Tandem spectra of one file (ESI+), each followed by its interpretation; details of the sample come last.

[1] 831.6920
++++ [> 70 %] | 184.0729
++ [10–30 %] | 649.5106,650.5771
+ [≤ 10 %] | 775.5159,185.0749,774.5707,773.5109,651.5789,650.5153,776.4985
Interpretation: Probably SM 42:1;O3, C47H95N2O7P, as [M+H]+. Estimated probability 0.74. Retention 788 s.
Assigned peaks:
- 649.5106 = C36H74O7P+

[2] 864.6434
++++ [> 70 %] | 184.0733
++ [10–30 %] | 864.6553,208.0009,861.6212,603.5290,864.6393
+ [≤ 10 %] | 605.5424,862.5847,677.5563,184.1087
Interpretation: Probably PC 42:5, C50H90NO8P, as [M+H]+. Estimated probability 0.88. Retention 789 s.
Assigned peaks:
- 864.6393 = precursor
- 184.1087 = C6H19NO3P+

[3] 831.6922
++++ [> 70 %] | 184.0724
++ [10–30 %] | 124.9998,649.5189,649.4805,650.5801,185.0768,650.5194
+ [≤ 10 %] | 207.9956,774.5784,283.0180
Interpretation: C47H96N2O7P+; most likely C47H92NO7P as [M+NH4]+. No structure assigned. Estimated probability 0.74. Retention 791 s.
Assigned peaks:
- 649.5189 = C36H74O7P+
- 124.9998 = C2H6O4P+

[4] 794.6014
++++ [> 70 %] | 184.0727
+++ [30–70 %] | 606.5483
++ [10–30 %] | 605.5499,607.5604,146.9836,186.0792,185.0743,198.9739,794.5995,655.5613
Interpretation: C46H85NO7P+; most likely C46H84NO7P as [M+H]+. No structure assigned. Estimated probability 0.74. Retention 794 s.
Assigned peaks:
- 794.5995 = precursor
- 655.5613 = C43H75O4+
- 605.5499 = C39H73O4+
- 146.9836 = C4H4O4P+

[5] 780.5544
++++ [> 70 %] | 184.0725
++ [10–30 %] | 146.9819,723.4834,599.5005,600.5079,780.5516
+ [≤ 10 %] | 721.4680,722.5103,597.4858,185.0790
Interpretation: Probably PC 36:5, C44H78NO8P, as [M+H]+. Estimated probability 0.81. Retention 797 s.
Assigned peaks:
- 780.5516 = precursor
- 723.4834 = C40H70NO8P+•
- 722.5103 = C41H73NO7P+ (C3H6O lost)
- 599.5005 = C39H67O4+
- 185.0790 = C9H13O4+

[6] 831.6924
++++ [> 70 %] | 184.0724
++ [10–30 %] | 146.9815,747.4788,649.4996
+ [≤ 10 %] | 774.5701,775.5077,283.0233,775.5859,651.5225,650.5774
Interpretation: C47H96N2O7P+; most likely C47H92NO7P as [M+NH4]+. No structure assigned. Estimated probability 0.74. Retention 799 s.
Assigned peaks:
- 650.5774 = C37H81NO5P+

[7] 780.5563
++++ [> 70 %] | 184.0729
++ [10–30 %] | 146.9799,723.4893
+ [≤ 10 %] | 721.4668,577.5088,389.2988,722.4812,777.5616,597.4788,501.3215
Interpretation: Probably PC 36:5, C44H78NO8P, as [M+H]+. Estimated probability 0.74. Retention 801 s.
Assigned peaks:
- 723.4893 = C41H72O8P+ (C3H7N lost)

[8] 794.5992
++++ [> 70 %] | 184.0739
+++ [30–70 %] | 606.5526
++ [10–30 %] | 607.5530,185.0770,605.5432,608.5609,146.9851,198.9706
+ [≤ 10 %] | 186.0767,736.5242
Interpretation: Best ion formula, uncertain: C46H85NO7P+. Estimated probability 0.57. Retention 802 s.
Assigned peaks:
- 736.5242 = C42H75NO7P+ (C4H10 lost)
- 608.5609 = C38H74NO4+
- 606.5526 = C35H77NO4P+

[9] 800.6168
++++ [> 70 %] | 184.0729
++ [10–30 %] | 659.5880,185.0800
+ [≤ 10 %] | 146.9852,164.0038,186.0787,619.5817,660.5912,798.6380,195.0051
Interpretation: Best ion formula, uncertain: C45H87NO8P+. Retention 805 s.
Assigned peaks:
- 619.5817 = C44H75O+
- 195.0051 = C5H8O6P+
- 185.0800 = C9H13O4+

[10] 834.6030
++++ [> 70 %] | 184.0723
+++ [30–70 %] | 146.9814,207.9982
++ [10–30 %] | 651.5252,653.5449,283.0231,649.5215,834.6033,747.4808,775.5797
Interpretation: Probably PC 40:6, C48H84NO8P, as [M+H]+. Estimated probability 0.74. Retention 807 s.
Assigned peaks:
- 834.6033 = precursor
- 775.5797 = C46H82NO6P+•

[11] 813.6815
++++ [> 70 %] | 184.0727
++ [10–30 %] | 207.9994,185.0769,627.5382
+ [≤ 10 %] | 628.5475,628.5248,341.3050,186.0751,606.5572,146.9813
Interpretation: C47H94N2O6P+; most likely C47H93N2O6P as [M+H]+. No structure assigned. Estimated probability 0.98. Retention 835 s.
Assigned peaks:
- 606.5572 = C35H77NO4P+
- 207.9994 = C5H7NO6P+

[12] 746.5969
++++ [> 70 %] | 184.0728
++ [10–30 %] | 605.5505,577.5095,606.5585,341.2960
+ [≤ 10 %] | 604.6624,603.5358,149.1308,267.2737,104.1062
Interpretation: Unknown. Retention 835 s.

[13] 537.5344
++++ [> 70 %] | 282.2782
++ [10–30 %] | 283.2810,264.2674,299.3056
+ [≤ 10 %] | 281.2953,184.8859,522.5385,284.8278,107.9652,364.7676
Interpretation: C34H69N2O2+; most likely C34H68N2O2 as [M+H]+. No structure assigned. This scan alone may not settle the call. Estimated probability 0.71. Retention 842 s.
Candidates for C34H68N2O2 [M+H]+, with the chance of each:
- N-[2-(hexadecanoylamino)ethyl]hexadecanamide, CCCCCCCCCCCCCCCC(=O)NCCNC(=O)CCCCCCCCCCCCCCC: 0.25
- 2-hexyl-N-[2-(2-hexyldecanoylamino)ethyl]decanamide, CCCCCCCCC(CCCCCC)C(=O)NCCNC(=O)C(CCCCCC)CCCCCCCC: 0.03
- none of these: 0.72
Assigned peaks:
- 299.3056 = C18H39N2O+
- 282.2782 = C18H36NO+
- 281.2953 = C18H37N2+
- 264.2674 = C18H34N+

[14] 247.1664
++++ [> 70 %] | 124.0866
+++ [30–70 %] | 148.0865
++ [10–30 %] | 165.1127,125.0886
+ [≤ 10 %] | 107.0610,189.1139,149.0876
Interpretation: Best ion formula, uncertain: C12H19N6+. Estimated probability 0.74. Retention 977 s.
Assigned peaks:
- 189.1139 = C10H13N4+ (C2H6N2 lost)
- 165.1127 = C8H13N4+ (C4H6N2 lost)
- 148.0865 = C8H10N3+ (C4H9N3 lost)
- 124.0866 = C6H10N3+
- 107.0610 = C6H7N2+

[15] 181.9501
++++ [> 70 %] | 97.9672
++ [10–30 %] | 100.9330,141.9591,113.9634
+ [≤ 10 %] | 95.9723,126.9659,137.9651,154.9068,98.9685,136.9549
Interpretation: Likely inorganic or metal-containing ion. This scan alone may not settle the call. Estimated probability 0.78. Retention 1004 s.

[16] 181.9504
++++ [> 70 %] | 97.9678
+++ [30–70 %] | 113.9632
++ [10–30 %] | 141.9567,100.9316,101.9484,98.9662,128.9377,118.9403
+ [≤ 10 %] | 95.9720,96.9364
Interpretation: Likely inorganic or metal-containing ion. Estimated probability 0.80. Retention 1006 s.

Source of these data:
Species named by the depositors: Mus musculus
Instrument: maXis
Preparation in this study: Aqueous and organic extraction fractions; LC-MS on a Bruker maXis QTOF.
Study: Mouse dataset
Accession: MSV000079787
